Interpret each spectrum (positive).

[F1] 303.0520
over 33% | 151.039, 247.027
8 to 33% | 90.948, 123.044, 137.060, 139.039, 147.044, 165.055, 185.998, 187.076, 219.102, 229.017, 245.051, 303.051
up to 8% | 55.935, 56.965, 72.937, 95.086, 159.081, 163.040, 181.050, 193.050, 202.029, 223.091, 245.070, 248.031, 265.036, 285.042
Low-mass fragments fit 139.039 C7H7O3+, 123.044 C7H7O2+. Tentative formulas, best first: C12H15O7S+ (score 0.08, explains 70%). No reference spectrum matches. tR 2.7 min.

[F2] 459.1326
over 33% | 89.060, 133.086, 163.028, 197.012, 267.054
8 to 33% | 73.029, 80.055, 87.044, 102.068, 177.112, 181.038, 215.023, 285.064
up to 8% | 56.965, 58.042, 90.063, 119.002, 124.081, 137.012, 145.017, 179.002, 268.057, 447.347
Low-mass fragments fit 133.086 C6H13O3+, 89.060 C4H9O2+, 87.044 C4H7O2+, 73.029 C3H5O2+. Tentative formulas, best first: C21H23N4O6S+ (score 0.29, explains 88%). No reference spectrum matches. tR 3.4 min.

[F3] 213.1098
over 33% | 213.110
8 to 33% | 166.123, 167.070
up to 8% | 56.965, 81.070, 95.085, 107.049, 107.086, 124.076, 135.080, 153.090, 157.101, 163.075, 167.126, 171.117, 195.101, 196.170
Likely inorganic or metal-containing ion. This scan alone may not settle the call. Confidence 0.78. tR 3.3 min.

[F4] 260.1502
over 33% | 260.151 [precursor]
8 to 33% | 104.107 [C5H14NO+ (C8H4N4 lost)]
up to 8% | 73.029, 95.086 [C7H11+ (C6H7N5O lost)], 135.081 [C9H11O+ (C4H7N5 lost)], 160.062 [C7H6N5+ (C6H12O lost)], 172.062 [C8H6N5+ (C5H12O lost)], 173.070, 175.112, 181.050, 189.064 [C8H7N5O+•], 242.140 [C13H16N5+ (H2O lost)]
Ion formula probably C13H18N5O+. Confidence 0.51. tR 3.0 min.

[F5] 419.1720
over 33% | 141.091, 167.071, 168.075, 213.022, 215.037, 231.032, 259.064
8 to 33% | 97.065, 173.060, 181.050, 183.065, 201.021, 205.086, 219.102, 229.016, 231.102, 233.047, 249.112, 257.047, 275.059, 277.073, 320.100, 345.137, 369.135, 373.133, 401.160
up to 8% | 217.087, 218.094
Tentative formulas, best first: C20H24FN4O5+ (score 0.76, explains 96%); C23H23N4O4+ (score 0.14, explains 95%); C21H28N2O5P+ (score 0.09, explains 96%). The first would be C20H23FN4O5 as [M+H]+. If C20H24FN4O5+: assigned ions: 369.135 C19H18FN4O3+, 345.137 C17H18FN4O3+, 277.073 C12H10FN4O3+, 275.059 C12H8FN4O3+, 259.064 C12H8FN4O2+, 257.047 C12H6FN4O2+, 249.112 C14H17O4+, 233.047 C10H6FN4O2+, 218.094 C8H13FN3O3+, 183.065 C9H11O4+, 141.091 C8H13O2+, 97.065 C6H9O+. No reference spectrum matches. tR 2.8 min.

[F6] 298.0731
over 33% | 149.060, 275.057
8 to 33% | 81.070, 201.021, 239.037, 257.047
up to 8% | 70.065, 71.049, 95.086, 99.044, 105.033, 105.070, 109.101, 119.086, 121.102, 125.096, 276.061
Low-mass fragments fit 105.070 C8H9+, 95.086 C7H11+, 81.070 C6H9+, 70.065 C4H8N+. No formula scored well. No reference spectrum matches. tR 3.7 min.

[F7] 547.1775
over 33% | 205.047 [C9H10NaO4+], 547.179 [precursor]
8 to 33% | 89.060 [C4H9O2+], 133.086 [C6H13O3+], 367.100 [C15H20NaO9+ (C10H12O3 lost)], 385.126 [C19H22NaO7+ (C6H10O5 lost)]
up to 8% | 87.044 [C4H7O2+], 99.044 [C5H7O2+], 160.012, 181.050 [C9H9O4+], 185.043 [C6H10NaO5+], 450.656
C25H32NaO12+; most likely C25H32O12 as [M+Na]+. No structure assigned. Confidence 0.89. tR 3.0 min.
Possible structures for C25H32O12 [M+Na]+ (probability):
  COc1cc(C2Oc3cc(CCCO)cc(OC4OC(CO)C(O)C(O)C4O)c3OC2CO)ccc1O, p=0.08
  COc1cc(C2Oc3cc(CCCO)cc(O)c3OC2CO)ccc1OC1OC(CO)C(O)C(O)C1O, p=0.07
  none of these, p=0.85

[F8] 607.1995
over 33% | 87.044 [C4H7O2+], 607.200 [precursor]
8 to 33% | 83.049 [C5H7O+], 89.060 [C4H9O2+], 123.044 [C7H7O2+], 133.086 [C6H13O3+], 189.052 [C9H10NaO3+], 219.062 [C10H12NaO4+], 220.070 [C10H13NaO4+•], 259.093, 265.105 [C12H18NaO5+], 291.118 [C23H15+]
up to 8% | 79.054 [C6H7+], 122.043, 124.072, 230.293
Ion formula probably C27H36NaO14+. Confidence 0.79. tR 2.9 min.

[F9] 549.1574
over 33% | 549.156 [precursor]
8 to 33% | 151.039 [C8H7O3+], 205.047 [C9H10NaO4+]
up to 8% | 54.994, 57.023, 68.053, 85.029 [C4H5O2+], 106.029, 123.044 [C7H7O2+], 181.050 [C9H9O4+], 365.163
Ion formula probably C24H30NaO13+. Confidence 0.82. tR 2.7 min.

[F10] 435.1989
over 33% | 165.089 [C8H14NaO2+], 192.039 [C8H9NaO4+•]
8 to 33% | 80.023, 123.042 [C5H8NaO2+], 266.148
up to 8% | 124.050, 125.057 [C5H10NaO2+], 166.093, 189.088 [C10H14NaO2+], 251.126 [C12H20NaO4+ (C9H12O4 lost)], 302.125
Ion formula probably C21H32NaO8+. Confidence 0.58. tR 3.2 min.

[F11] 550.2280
over 33% | 87.044 [C4H7O2+], 89.060 [C4H9O2+], 124.039 [C6H6NO2+], 268.082 [C12H14NO6+]
8 to 33% | 106.029 [C6H4NO+], 113.060 [C6H9O2+], 131.070 [C6H11O3+], 133.086 [C6H13O3+], 286.092 [C12H16NO7+]
up to 8% | 69.034 [C4H5O+], 73.029 [C3H5O2+], 73.065 [C4H9O+], 81.034 [C5H5O+], 95.049 [C6H7O+], 109.029 [C6H5O2+], 117.091, 157.086, 175.096, 177.113, 229.122, 247.133 [C15H19O3+], 250.071 [C12H12NO5+], 447.347
C27H36NO11+; most likely C27H35NO11 as [M+H]+. No structure assigned. Confidence 0.89. tR 2.9 min.

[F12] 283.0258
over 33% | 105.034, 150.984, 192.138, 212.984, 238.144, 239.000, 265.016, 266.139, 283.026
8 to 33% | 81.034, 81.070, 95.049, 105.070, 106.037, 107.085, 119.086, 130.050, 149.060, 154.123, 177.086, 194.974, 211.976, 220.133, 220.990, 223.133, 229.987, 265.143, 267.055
Precursor loses H2O to 265.016, C5H8O4 to 150.984. Low-mass fragments fit 105.070 C8H9+, 81.070 C6H9+, 81.034 C5H5O+. No formula scored well. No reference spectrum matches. tR 3.4 min.

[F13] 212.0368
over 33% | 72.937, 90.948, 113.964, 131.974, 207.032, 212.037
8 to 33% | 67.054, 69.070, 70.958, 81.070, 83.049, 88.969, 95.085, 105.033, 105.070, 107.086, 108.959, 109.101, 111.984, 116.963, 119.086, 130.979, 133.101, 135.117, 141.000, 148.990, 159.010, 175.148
Likely iron adduct ion: FeC8H14NO2+. Confidence 0.90. tR 3.6 min.

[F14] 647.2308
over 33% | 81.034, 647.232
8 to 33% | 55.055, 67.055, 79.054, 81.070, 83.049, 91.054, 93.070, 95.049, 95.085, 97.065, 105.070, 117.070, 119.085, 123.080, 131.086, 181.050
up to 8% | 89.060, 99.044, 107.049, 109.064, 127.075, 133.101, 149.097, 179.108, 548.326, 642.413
Low-mass fragments fit 149.097 C10H13O+, 133.101 C10H13+, 131.086 C10H11+, 119.085 C9H11+, 117.070 C9H9+, 107.049 C7H7O+, 105.070 C8H9+, 97.065 C6H9O+, 95.085 C7H11+, 95.049 C6H7O+, 93.070 C7H9+, 91.054 C7H7+, 89.060 C4H9O2+, 83.049 C5H7O+, 81.070 C6H9+, 81.034 C5H5O+, 79.054 C6H7+, 67.055 C5H7+, 55.055 C4H7+. Tentative formulas, best first: C32H39O14+ (score 0.42, explains 97%); C30H40NaO14+ (score 0.13, explains 97%). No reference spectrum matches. tR 3.5 min.

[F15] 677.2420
over 33% | 81.034 [C5H5O+], 175.036 [C8H8NaO3+], 677.243 [precursor]
8 to 33% | 79.055 [C6H7+], 81.070 [C6H9+], 83.049 [C5H7O+], 91.054 [C7H7+], 93.070 [C7H9+], 105.070 [C8H9+], 124.039, 125.021 [C4H6NaO3+], 149.096 [C10H13O+], 169.048 [C6H10NaO4+], 193.086 [C11H13O3+], 211.096 [C11H15O4+], 213.074 [C8H14NaO5+], 357.117
up to 8% | 94.942, 95.049 [C6H7O+], 97.065 [C6H9O+], 121.102 [C9H13+], 131.086 [C10H11+], 133.065 [C9H9O+], 141.052 [C5H10NaO3+], 145.101 [C11H13+], 245.071, 341.122, 358.015
Ion formula probably C31H42NaO15+. Confidence 0.51. tR 3.2 min.

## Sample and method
MS platform: Q Exactive
Run type: blank
Method: C18 RP-UHPLC Q Exactive positive
Data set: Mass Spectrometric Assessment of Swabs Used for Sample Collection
